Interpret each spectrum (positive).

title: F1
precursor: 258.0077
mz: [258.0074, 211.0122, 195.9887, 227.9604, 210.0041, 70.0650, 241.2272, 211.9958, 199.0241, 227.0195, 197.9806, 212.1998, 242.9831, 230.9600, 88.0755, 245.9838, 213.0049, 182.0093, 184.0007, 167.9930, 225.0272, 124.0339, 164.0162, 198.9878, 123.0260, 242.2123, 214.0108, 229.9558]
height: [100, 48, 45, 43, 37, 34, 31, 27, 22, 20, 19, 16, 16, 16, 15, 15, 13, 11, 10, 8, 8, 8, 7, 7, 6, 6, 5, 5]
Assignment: Fragments: 227.9604 C8H6NOS3+, 210.0041 C9H8NOS2+, 195.9887 C8H6NOS2+. Ion formula probably C10H12NOS3+. RT = 7.2 min

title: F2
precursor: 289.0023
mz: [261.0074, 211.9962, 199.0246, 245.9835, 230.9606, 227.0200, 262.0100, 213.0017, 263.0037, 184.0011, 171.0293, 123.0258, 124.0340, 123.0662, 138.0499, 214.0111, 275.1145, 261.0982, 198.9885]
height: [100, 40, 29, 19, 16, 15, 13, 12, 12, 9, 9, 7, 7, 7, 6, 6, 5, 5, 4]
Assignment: Fragments: 261.0074 C10H13O2S3+, 230.9606 C8H7O2S3+, 199.0246 C9H11OS2+. Ion C11H13O3S3+, likely [M+H]+ of C11H12O3S3; structure open. RT = 7.4 min.
Candidates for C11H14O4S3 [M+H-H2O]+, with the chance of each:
- CSc1c(O)c(SC)c(SC)c(O)c1CC(=O)O, p=0.11
- none of these, p=0.89

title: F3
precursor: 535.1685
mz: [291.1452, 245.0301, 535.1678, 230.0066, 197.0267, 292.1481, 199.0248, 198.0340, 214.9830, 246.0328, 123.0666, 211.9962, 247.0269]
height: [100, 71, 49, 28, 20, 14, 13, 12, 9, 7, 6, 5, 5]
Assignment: Ion formula probably C24H31N4O6S2+. This ion alone may not settle the call. RT = 7.3 min

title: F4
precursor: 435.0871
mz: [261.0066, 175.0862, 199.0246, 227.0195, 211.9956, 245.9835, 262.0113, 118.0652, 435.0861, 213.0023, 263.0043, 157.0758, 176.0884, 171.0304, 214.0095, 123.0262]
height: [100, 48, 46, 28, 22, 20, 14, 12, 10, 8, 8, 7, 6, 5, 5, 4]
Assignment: By mass alone: 157.0758 C10H9N2+, 118.0652 C8H8N+. RT = 7.2 min

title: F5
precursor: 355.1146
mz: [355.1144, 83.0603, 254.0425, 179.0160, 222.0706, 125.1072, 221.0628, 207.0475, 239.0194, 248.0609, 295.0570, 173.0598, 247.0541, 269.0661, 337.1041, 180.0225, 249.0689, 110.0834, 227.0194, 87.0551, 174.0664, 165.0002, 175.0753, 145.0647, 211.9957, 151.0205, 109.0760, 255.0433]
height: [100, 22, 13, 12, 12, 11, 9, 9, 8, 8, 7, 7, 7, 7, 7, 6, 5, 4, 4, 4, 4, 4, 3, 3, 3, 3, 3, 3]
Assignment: Reads as calcium adduct ion (CaC18H23N2OS+). RT = 6.7 min

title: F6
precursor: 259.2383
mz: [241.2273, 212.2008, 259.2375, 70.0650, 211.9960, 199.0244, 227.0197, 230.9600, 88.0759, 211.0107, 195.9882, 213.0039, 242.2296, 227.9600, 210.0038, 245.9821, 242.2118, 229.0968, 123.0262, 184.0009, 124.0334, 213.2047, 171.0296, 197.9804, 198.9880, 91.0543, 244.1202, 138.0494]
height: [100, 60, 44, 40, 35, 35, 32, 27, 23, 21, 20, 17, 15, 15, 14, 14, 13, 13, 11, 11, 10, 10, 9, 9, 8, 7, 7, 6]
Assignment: Main product ions: 241.2273 C14H29N2O+, 212.2008 C13H26NO+, 70.0650 C4H8N+. Ion C14H31N2O2+, likely [M+H]+ of C14H30N2O2; structure open. RT = 7.2 min

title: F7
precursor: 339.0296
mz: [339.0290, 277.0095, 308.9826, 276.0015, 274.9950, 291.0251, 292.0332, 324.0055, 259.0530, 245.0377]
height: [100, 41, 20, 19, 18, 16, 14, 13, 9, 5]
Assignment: Candidate ion formulas, none certain: C16H12NaO5S+ 0.17. Neutral losses: CH4S to 291.0251. RT = 7.2 min

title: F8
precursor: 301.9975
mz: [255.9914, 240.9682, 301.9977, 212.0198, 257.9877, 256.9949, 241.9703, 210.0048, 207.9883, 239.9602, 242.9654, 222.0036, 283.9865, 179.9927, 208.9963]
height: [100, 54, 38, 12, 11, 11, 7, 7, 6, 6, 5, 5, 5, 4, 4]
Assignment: Likely metal adduct ion. RT = 6.9 min

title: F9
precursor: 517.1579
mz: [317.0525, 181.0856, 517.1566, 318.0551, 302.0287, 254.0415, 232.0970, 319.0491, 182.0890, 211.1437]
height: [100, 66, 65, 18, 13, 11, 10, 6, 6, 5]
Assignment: Fragments: 317.0525 C14H13N4OS2+, 181.0856 C10H13O3+. Ion C24H29N4O5S2+, likely [M+H]+ of C24H28N4O5S2; structure open. RT = 7.3 min

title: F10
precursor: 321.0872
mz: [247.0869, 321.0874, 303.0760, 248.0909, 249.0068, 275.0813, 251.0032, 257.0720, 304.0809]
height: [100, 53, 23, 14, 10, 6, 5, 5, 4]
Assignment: Candidate ion formulas, none certain: C18H13N2O4+ 0.91. Top candidate: [M+H]+ of C18H12N2O4. Assuming C18H13N2O4+: fragment formulas: 303.0760 C18H11N2O3+, 275.0813 C17H11N2O2+, 247.0869 C16H11N2O+. Neutral losses: H2O to 303.0760, C2H2O3 to 247.0869. RT = 7.6 min

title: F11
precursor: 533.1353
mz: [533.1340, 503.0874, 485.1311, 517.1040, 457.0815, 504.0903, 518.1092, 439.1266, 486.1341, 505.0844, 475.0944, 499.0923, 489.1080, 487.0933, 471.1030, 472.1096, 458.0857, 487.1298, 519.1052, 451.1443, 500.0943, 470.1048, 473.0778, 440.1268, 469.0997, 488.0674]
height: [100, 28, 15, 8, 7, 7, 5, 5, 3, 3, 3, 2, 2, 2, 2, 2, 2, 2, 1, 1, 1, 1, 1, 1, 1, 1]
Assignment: Candidate ion formulas, none certain: C26H26N2NaO7S+ 0.19. Neutral losses: CH4S to 485.1311. RT = 8.0 min

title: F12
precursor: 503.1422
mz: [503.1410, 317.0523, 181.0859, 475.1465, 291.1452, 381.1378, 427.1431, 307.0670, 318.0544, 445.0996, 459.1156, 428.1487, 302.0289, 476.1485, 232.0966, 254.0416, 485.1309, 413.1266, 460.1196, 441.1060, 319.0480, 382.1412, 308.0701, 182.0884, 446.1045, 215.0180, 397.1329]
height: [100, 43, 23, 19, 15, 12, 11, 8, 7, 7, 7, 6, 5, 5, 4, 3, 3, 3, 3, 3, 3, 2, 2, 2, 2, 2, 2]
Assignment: Fragments: 317.0523 C14H13N4OS2+, 181.0859 C10H13O3+. Ion C23H27N4O5S2+, likely [M+H]+ of C23H26N4O5S2; structure open. RT = 6.7 min

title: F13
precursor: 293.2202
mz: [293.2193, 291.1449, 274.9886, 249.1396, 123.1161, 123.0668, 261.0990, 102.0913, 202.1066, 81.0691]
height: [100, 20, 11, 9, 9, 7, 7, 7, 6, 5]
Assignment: Composition C15H30N2NaO2+; not identified further. This ion alone may not settle the call. RT = 7.6 min

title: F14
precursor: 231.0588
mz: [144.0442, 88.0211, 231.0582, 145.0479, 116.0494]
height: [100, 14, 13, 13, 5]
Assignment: Fragments: 144.0442 C9H6NO+, 116.0494 C8H6N+, 88.0211 C3H6NS+. Tentatively 3-(4,5-dihydro-1,3-thiazole-2-carbonyl)-1H-indole, O=C(C1=NCCS1)c1c[nH]c2ccccc12 (C12H10N2OS, [M+H]+). RT = 7.5 min.
Candidates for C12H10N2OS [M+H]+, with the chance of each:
- 3-(4,5-dihydro-1,3-thiazole-2-carbonyl)-1H-indole, O=C(C1=NCCS1)c1c[nH]c2ccccc12, p=0.56
- none of these, p=0.44

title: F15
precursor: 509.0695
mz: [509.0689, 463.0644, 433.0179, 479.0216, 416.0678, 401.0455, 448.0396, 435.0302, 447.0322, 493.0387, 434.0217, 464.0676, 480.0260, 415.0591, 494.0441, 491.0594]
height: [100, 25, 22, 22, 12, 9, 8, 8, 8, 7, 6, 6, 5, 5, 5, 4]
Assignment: Neutral losses: H2O to 491.0594, CH2O2 to 463.0644. RT = 7.2 min

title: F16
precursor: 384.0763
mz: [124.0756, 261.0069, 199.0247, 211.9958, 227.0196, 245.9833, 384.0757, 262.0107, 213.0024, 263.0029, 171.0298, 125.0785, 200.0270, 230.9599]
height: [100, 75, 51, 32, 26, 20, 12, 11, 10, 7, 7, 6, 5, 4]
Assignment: By mass alone: 124.0756 C7H10NO+. RT = 6.9 min

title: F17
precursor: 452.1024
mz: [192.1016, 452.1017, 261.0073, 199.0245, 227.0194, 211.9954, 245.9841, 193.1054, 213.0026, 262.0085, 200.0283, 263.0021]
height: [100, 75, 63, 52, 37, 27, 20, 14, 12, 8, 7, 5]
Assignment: Unknown. RT = 7.0 min

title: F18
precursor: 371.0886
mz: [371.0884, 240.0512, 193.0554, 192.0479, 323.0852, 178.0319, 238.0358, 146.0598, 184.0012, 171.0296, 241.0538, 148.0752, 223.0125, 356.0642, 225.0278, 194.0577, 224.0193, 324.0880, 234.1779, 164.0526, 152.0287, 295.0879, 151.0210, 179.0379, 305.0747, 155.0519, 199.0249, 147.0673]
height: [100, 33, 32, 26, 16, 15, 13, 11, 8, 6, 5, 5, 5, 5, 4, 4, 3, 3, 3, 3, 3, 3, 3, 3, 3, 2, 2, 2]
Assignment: Candidate ion formulas, none certain: C19H19N2O2S2+ 0.56. Top candidate: [M+H]+ of C19H18N2O2S2. Assuming C19H19N2O2S2+: fragments: 240.0512 C11H14NOS2+, 192.0479 C10H10NOS+. Neutral losses: CH4S to 323.0852. RT = 7.6 min

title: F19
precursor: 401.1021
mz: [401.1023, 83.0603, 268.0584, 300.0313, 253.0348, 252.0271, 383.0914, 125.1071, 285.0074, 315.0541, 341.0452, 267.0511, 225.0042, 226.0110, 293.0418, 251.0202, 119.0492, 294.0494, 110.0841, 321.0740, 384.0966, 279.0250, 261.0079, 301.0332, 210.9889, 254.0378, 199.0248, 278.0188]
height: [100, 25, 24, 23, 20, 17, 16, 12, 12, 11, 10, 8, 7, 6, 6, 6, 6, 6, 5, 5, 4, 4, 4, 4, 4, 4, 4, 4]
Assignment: Likely metal adduct ion. RT = 7.7 min

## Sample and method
Organism or sample type: Burkholderia
MS platform: impact
Run details: medium: LB; extract: ethyl acetate; strain: Burkholderia cenocepacia K56-2; genotype: hmgA variant
Study: Burkholderia trimethoprim LB
Accession: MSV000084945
